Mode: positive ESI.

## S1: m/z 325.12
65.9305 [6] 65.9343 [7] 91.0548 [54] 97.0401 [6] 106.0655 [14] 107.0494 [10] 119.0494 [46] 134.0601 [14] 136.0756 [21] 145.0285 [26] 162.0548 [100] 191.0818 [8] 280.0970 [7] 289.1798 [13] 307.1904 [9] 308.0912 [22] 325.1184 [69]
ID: Small ions: 136.0756 C8H10NO+, 134.0601 C8H8NO+, 107.0494 C7H7O+, 106.0655 C7H8N+, 97.0401 C4H5N2O+, 91.0548 C7H7+. tR 160 s.

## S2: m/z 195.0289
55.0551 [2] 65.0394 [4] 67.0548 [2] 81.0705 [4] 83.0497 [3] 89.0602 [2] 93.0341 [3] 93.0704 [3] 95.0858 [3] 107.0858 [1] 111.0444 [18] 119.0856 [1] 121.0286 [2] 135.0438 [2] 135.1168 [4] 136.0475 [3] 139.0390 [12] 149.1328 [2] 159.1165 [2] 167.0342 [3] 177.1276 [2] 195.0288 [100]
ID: Small ions: 139.0390 C7H7O3+, 93.0341 C6H5O+, 83.0497 C5H7O+, 67.0548 C5H7+. tR 140 s.

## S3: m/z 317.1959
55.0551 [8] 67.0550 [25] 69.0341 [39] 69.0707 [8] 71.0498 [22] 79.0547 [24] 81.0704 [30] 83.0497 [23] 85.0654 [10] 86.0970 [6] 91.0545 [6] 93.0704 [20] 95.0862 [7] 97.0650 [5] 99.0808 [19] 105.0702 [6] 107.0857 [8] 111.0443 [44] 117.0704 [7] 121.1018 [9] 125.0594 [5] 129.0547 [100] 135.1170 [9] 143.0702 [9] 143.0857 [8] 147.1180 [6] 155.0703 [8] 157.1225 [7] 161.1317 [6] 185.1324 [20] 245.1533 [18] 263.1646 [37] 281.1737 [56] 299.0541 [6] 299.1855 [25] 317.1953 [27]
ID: Small ions: 129.0547 C6H9O3+, 111.0443 C6H7O2+, 93.0704 C7H9+, 83.0497 C5H7O+, 81.0704 C6H9+, 79.0547 C6H7+, 71.0498 C4H7O+, 69.0341 C4H5O+. tR 145 s.

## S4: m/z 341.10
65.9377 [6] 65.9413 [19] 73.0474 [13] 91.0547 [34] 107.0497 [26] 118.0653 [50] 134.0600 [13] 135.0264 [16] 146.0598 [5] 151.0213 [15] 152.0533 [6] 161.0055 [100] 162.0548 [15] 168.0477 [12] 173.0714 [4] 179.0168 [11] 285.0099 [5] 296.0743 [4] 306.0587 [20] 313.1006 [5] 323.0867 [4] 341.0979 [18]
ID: Small ions: 134.0600 C8H8NO+, 118.0653 C8H8N+, 107.0497 C7H7O+, 91.0547 C7H7+. tR 158 s.

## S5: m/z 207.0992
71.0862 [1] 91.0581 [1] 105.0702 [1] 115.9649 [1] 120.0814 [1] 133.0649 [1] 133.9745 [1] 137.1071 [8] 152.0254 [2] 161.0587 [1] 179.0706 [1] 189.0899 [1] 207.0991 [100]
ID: Small ions: 133.0649 C9H9O+, 71.0862 C5H11+. tR 123 s.

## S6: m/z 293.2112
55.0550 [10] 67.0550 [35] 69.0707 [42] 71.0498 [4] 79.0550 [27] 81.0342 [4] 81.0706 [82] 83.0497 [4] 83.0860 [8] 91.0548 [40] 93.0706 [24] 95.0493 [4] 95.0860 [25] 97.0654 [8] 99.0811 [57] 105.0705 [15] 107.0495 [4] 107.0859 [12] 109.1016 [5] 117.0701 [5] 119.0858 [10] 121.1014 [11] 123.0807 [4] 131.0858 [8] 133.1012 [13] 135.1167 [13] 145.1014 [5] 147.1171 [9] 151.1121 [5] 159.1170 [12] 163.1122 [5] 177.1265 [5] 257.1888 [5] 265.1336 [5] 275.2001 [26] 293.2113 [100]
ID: Small ions: 159.1170 C12H15+, 133.1012 C10H13+, 121.1014 C9H13+, 107.0859 C8H11+, 105.0705 C8H9+, 99.0811 C6H11O+, 95.0860 C7H11+, 91.0548 C7H7+. tR 164 s.

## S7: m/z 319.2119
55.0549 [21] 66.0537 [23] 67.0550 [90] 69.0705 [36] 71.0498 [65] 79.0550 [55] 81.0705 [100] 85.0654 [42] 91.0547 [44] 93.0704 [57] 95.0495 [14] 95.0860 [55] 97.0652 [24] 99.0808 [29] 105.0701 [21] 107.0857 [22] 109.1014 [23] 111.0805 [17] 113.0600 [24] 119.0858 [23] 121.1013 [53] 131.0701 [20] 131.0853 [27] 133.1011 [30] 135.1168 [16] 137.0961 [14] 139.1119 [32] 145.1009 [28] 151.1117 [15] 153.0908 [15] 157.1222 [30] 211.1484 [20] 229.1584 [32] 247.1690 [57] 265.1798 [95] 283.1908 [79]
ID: Small ions: 139.1119 C9H15O+, 99.0808 C6H11O+, 95.0860 C7H11+, 93.0704 C7H9+, 91.0547 C7H7+, 85.0654 C5H9O+, 81.0705 C6H9+, 69.0705 C5H9+. tR 140 s.

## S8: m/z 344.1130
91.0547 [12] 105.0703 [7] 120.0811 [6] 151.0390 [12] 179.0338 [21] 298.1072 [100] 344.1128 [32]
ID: Small ions: 151.0390 C8H7O3+, 120.0811 C8H10N+, 105.0703 C8H9+, 91.0547 C7H7+. tR 153 s.

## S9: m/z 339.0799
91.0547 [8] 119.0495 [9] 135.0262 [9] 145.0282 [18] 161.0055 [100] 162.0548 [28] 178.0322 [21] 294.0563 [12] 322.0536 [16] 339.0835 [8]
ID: Small ions: 91.0547 C7H7+. tR 151 s.

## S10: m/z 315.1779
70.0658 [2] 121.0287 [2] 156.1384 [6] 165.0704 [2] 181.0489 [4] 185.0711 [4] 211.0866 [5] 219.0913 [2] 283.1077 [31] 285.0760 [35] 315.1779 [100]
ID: Small ions: 156.1384 C9H18NO+. tR 131 s.

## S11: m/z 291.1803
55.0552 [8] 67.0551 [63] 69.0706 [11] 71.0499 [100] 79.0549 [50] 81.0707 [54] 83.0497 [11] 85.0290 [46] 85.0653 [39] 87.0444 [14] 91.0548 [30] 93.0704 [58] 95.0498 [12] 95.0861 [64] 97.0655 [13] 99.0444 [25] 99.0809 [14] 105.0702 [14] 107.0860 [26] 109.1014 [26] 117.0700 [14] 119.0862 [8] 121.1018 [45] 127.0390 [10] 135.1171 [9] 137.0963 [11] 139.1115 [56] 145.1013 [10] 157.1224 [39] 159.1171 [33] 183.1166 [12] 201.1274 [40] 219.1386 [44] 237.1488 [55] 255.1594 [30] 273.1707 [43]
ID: Small ions: 157.1224 C9H17O2+, 121.1018 C9H13+, 109.1014 C8H13+, 95.0861 C7H11+, 91.0548 C7H7+, 85.0653 C5H9O+, 85.0290 C4H5O2+, 79.0549 C6H7+. tR 125 s.

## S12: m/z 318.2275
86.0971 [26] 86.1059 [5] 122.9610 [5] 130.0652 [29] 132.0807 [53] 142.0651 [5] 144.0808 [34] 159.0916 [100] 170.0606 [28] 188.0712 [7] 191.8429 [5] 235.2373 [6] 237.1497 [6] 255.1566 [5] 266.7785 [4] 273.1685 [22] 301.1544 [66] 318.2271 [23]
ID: Small ions: 86.0971 C5H12N+. tR 137 s.

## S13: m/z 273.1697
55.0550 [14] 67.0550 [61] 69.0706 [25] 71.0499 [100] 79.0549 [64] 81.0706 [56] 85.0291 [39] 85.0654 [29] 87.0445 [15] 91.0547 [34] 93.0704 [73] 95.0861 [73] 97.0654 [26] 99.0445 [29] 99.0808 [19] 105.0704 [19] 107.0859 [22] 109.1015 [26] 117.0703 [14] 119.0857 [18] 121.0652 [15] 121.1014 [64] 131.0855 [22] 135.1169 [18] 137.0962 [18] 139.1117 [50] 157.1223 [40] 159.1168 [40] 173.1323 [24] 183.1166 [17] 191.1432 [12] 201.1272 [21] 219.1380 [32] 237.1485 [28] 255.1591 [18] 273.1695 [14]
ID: Small ions: 157.1223 C9H17O2+, 139.1117 C9H15O+, 121.1014 C9H13+, 95.0861 C7H11+, 93.0704 C7H9+, 85.0291 C4H5O2+, 81.0706 C6H9+, 79.0549 C6H7+. tR 124 s.

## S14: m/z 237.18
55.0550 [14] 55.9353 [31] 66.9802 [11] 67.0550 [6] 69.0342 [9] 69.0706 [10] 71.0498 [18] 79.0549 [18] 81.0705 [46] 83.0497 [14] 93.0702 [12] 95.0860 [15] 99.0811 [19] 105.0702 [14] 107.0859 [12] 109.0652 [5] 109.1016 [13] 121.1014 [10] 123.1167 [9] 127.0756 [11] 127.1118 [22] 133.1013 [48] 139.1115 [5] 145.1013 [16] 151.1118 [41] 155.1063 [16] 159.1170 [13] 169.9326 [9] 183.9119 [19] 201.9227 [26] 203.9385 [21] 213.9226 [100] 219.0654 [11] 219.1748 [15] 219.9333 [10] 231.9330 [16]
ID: Not annotated. tR 150 s.

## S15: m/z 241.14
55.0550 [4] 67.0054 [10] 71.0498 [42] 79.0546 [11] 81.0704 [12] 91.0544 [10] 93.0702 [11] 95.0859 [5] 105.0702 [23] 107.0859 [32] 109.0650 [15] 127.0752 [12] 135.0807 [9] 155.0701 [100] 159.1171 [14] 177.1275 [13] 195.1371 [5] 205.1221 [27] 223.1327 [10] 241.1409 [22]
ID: Unassigned. tR 134 s.

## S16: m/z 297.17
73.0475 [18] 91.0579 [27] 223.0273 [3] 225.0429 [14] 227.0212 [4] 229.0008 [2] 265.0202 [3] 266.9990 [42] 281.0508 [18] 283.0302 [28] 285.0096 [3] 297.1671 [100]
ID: Likely siloxane background ion. Confidence 0.95. tR 143 s.

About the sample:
Organism or sample type: Epicoccum nigrum
Instrument: Q Exactive Plus
Preparation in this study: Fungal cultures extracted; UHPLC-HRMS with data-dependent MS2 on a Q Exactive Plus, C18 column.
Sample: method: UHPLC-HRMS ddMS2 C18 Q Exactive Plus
Data set: environmental fungi dataset 01
Keywords: fungi, specialized metabolism, environmental strains
